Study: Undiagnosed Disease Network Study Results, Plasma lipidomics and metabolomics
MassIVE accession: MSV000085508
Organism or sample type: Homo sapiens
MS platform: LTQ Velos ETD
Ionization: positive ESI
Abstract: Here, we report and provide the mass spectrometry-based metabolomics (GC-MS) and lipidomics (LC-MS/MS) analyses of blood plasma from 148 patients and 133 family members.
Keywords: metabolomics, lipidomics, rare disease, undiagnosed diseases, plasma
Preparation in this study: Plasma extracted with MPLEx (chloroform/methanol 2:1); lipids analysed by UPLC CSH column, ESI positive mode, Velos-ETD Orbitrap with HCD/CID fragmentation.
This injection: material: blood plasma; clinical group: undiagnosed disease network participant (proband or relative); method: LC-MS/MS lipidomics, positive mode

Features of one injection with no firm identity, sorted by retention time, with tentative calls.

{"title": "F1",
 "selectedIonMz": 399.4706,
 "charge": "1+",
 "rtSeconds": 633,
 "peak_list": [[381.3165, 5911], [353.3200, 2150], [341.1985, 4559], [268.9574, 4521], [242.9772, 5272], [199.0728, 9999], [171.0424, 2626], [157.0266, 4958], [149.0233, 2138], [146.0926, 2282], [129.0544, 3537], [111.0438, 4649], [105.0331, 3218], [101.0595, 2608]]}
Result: Low-mass fragments fit 129.0544 C6H9O3+, 111.0438 C6H7O2+, 101.0595 C5H9O2+.

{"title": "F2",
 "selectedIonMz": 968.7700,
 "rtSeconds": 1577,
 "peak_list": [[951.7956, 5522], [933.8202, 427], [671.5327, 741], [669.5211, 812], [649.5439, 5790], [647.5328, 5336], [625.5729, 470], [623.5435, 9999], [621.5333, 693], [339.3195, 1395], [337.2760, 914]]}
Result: Composition C63H102NO6+; not identified further. Class: Glycerolipids. A better scan would help confirm this. Estimated probability 0.96.
Assigned peaks: 623.5435 = C45H69N+•; 625.5729 = C39H77O5+; 649.5439 = C43H71NO3+•; 669.5211 = C46H69O3+

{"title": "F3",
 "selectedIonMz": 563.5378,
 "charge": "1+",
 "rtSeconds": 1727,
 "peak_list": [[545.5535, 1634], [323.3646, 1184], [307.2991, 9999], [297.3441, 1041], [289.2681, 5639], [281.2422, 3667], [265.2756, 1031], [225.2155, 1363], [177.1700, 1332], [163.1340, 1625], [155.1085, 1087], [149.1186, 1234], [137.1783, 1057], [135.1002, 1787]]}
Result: Ion formula probably C37H71O3+.

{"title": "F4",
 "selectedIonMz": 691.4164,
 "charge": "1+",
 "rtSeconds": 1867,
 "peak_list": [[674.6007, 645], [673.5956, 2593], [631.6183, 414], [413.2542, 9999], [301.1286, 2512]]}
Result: Ranked ion formulas (unconfirmed): C42H59O8+, score 0.11.
